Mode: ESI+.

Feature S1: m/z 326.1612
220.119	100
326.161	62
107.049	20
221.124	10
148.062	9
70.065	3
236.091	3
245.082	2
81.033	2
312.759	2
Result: Tentative composition C17H20N5O2+. Confidence 0.67. Observed at 1.8 min.
Peak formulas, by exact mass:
107.049 C7H7O+
148.062 C6H6N5+
220.119 C10H14N5O+
326.161 precursor
Structure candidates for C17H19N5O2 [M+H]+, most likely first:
4-[[[9-(oxan-2-yl)purin-6-yl]amino]methyl]phenol, Oc1ccc(CNc2ncnc3c2ncn3C2CCCCO2)cc1 (43%)
2-[[[9-(oxan-2-yl)purin-6-yl]amino]methyl]phenol, Oc1ccccc1CNc1ncnc2c1ncn2C1CCCCO1 (3%)
none of these (54%)

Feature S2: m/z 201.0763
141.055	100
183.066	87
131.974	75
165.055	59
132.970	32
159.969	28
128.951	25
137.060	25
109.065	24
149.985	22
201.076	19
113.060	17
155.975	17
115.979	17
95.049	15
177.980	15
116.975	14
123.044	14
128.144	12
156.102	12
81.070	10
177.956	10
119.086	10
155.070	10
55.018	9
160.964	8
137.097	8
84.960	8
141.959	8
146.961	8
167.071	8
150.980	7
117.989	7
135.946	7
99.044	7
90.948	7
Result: C9H13O5+; most likely C9H12O5 as [M+H]+. No structure assigned. Confidence 0.72. Observed at 1.7 min.
Peak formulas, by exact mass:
55.018 C3H3O+
81.070 C6H9+
95.049 C6H7O+
99.044 C5H7O2+
109.065 C7H9O+
113.060 C6H9O2+
123.044 C7H7O2+
137.060 C8H9O2+
141.055 C7H9O3+
155.070 C8H11O3+
165.055 C9H9O3+
183.066 C9H11O4+
201.076 precursor

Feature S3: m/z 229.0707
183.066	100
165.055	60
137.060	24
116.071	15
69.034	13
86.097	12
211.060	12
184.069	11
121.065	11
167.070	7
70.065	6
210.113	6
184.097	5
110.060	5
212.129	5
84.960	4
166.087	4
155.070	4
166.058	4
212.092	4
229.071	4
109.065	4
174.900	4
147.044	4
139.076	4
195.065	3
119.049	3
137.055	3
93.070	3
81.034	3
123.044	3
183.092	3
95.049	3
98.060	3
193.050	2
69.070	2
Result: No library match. Formula: undetermined. Mass differences fit H2O to 211.060, CH2O2 to 183.066, CH2O2 + H2O to 165.055. By mass alone: 137.060 C8H9O2+, 121.065 C8H9O+, 70.065 C4H8N+, 69.034 C4H5O+. Observed at 1.5 min.

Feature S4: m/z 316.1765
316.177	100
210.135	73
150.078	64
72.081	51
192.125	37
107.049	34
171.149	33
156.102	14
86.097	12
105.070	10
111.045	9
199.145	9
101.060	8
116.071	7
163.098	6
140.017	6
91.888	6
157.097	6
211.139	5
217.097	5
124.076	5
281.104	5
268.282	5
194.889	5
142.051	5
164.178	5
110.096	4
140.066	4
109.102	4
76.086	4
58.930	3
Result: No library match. Tentative formulas, best first: C16H22N5O2+, score 0.54. Top candidate: [M+H]+ of C16H21N5O2. Assuming C16H22N5O2+: assigned ions: 217.097 C12H13N2O2+, 210.135 C9H16N5O+, 199.145 C10H19N2O2+, 192.125 C9H14N5+, 163.098 C8H11N4+, 157.097 C7H13N2O2+, 156.102 C8H14NO2+, 150.078 C6H8N5+, 124.076 C7H10NO+, 116.071 C5H10NO2+, 111.045 C6H7O2+, 110.096 C7H12N+, 109.102 C8H13+, 107.049 C7H7O+, 105.070 C8H9+, 101.060 C5H9O2+, 86.097 C5H12N+, 72.081 C4H10N+. Observed at 1.8 min.

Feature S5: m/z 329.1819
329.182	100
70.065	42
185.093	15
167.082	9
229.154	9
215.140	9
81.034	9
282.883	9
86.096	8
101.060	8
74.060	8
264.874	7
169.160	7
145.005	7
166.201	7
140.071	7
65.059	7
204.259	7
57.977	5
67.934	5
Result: Tentative composition C14H25N4O5+. Confidence 0.73. Observed at 1.7 min.
Peak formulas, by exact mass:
70.065 C4H8N+
74.060 C3H8NO+
81.034 C5H5O+
86.096 C5H12N+
101.060 C5H9O2+
140.071 C7H10NO2+
167.082 C8H11N2O2+
185.093 C8H13N2O3+
215.140 C10H19N2O3+
229.154 C11H21N2O3+
329.182 precursor
Structure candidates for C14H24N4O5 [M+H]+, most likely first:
Asn-Pro-Val, CC(C)C(NC(=O)C1CCCN1C(=O)C(N)CC(N)=O)C(=O)O (6%)
CCC(C)C(NC(=O)C1CCCN1C(=O)CNC(N)=O)C(=O)O (in silico) (4%)
none of these (90%)

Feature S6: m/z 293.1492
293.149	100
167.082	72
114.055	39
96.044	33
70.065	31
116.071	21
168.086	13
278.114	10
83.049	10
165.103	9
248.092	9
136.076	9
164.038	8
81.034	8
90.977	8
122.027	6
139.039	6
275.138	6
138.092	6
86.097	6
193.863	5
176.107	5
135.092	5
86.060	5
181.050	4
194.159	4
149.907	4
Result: Tentative composition C15H21N2O4+. Confidence 0.81. Observed at 1.8 min.
Peak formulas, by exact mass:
70.065 C4H8N+
81.034 C5H5O+
83.049 C5H7O+
86.060 C4H8NO+
86.097 C5H12N+
96.044 C5H6NO+
114.055 C5H8NO2+
116.071 C5H10NO2+
135.092 C8H11N2+
136.076 C8H10NO+
138.092 C8H12NO+
139.039 C7H7O3+
165.103 C9H13N2O+
167.082 C8H11N2O2+
176.107 C11H14NO+
181.050 C9H9O4+
248.092 C13H14NO4+
275.138 C15H19N2O3+
293.149 precursor

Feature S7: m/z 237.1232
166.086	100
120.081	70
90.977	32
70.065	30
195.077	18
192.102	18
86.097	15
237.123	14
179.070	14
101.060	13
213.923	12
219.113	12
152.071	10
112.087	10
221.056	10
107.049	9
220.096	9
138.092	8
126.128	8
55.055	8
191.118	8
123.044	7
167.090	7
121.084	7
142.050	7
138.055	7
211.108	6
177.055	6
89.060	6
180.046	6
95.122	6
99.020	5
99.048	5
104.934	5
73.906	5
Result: Tentatively Ala-phe, CC(N)C(=O)NC(Cc1ccccc1)C(=O)O or a related isomer (C12H16N2O3, [M+H]+). Confidence 0.58. Observed at 1.7 min.
Peak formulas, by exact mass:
55.055 C4H7+
70.065 C4H8N+
86.097 C5H12N+
101.060 C5H9O2+
107.049 C7H7O+
120.081 C8H10N+
123.044 C7H7O2+
138.055 C7H8NO2+
138.092 C8H12NO+
142.050 C6H8NO3+
152.071 C8H10NO2+
166.086 C9H12NO2+
177.055 C10H9O3+
179.070 C10H11O3+
191.118 C11H15N2O+
192.102 C11H14NO2+
195.077 C9H11N2O3+
211.108 C10H15N2O3+
219.113 C12H15N2O2+
220.096 C12H14NO3+
237.123 precursor
Structure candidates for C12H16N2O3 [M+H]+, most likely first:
Ala-phe, CC(N)C(=O)NC(Cc1ccccc1)C(=O)O (43%)
none of these (57%)

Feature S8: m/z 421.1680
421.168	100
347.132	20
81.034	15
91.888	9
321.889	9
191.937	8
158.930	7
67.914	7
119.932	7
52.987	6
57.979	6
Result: Ion formula C16H30NaO11+; adduct and structure open. Another ion of the same compound would help confirm this. Observed at 1.5 min.

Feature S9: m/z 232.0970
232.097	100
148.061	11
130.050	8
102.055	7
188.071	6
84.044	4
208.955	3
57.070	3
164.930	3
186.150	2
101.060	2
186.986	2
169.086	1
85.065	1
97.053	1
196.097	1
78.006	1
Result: Tentative composition C13H14NO3+. A better scan would help confirm this. Confidence 0.90. Observed at 1.7 min.
Peak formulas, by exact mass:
57.070 C4H9+
84.044 C4H6NO+
85.065 C5H9O+
101.060 C5H9O2+
102.055 C4H8NO2+
130.050 C5H8NO3+
188.071 C11H10NO2+
232.097 precursor

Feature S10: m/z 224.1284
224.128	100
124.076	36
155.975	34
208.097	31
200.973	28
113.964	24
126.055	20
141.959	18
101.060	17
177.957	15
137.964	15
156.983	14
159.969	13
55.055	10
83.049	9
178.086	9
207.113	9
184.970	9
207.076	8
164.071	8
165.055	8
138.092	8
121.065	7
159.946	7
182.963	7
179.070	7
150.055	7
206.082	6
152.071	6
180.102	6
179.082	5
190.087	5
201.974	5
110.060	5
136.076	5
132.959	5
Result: Ion formula C12H18NO3+; adduct and structure open. A better scan would help confirm this. Observed at 1.5 min.

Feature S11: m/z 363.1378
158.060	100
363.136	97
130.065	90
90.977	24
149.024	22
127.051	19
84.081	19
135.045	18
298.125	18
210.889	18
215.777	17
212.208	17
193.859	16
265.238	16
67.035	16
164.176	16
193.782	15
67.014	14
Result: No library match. Formula: undetermined. By mass alone: 130.065 C9H8N+, 127.051 C5H7N2O2+, 84.081 C5H10N+. Observed at 1.7 min.

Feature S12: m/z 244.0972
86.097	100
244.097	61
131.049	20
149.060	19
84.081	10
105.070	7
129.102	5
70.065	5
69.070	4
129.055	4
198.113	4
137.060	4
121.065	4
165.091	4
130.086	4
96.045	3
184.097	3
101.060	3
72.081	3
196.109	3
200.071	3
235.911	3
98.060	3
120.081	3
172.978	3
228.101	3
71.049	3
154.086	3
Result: Tentative composition C14H14NO3+. Observed at 1.8 min.

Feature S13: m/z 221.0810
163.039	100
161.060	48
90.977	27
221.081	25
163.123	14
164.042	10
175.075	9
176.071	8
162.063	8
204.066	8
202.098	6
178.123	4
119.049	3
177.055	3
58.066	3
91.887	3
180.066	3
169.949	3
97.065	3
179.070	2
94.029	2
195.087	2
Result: [M+H]+ of C12H12O4; best candidate, uncertain: hispolon, CC(=O)C=C(O)C=Cc1ccc(O)c(O)c1. Confidence 0.65. Observed at 1.9 min.
Peak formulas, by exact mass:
161.060 C10H9O2+
163.039 C9H7O3+
175.075 C11H11O2+
221.081 precursor
Structure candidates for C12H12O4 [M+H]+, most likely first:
hispolon, CC(=O)C=C(O)C=Cc1ccc(O)c(O)c1 (65%)
none of these (35%)

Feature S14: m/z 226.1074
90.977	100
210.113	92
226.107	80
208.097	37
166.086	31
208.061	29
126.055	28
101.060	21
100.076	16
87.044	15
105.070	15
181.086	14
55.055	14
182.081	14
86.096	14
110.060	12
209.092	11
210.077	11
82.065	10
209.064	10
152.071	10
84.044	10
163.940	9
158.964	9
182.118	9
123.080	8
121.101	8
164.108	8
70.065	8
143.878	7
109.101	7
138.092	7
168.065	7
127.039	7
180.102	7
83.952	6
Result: C11H16NO4+; most likely C11H15NO4 as [M+H]+. No structure assigned. Confidence 0.72. Observed at 1.7 min.
Peak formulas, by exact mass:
55.055 C4H7+
70.065 C4H8N+
82.065 C5H8N+
84.044 C4H6NO+
86.096 C5H12N+
87.044 C4H7O2+
100.076 C5H10NO+
101.060 C5H9O2+
105.070 C8H9+
109.101 C8H13+
110.060 C6H8NO+
121.101 C9H13+
123.080 C8H11O+
126.055 C6H8NO2+
127.039 C6H7O3+
138.092 C8H12NO+
152.071 C8H10NO2+
164.108 C10H14NO+
166.086 C9H12NO2+
168.065 C8H10NO3+
180.102 C10H14NO2+
181.086 C10H13O3+
182.081 C9H12NO3+
182.118 C10H16NO2+
208.097 C11H14NO3+
210.077 C10H12NO4+
226.107 precursor

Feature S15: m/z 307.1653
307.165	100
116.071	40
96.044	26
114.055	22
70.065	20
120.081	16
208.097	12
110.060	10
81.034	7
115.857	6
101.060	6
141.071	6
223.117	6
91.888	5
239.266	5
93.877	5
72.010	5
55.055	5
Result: C16H23N2O4+; most likely C16H22N2O4 as [M+H]+. No structure assigned. Confidence 0.79. Observed at 1.7 min.
Peak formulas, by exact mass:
55.055 C4H7+
70.065 C4H8N+
81.034 C5H5O+
96.044 C5H6NO+
101.060 C5H9O2+
110.060 C6H8NO+
114.055 C5H8NO2+
116.071 C5H10NO2+
120.081 C8H10N+
141.071 C11H9+
208.097 C11H14NO3+
307.165 precursor

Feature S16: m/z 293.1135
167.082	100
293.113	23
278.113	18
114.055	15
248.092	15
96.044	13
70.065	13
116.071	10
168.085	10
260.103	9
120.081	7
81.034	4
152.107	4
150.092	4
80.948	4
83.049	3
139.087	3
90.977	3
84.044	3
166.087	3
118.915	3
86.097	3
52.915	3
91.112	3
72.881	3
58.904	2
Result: Tentative composition C14H17N2O5+. Confidence 0.51. Observed at 1.8 min.
Peak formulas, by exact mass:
70.065 C4H8N+
96.044 C5H6NO+
114.055 C5H8NO2+
116.071 C5H10NO2+
120.081 C8H10N+
167.082 C8H11N2O2+
248.092 C13H14NO4+
293.113 precursor
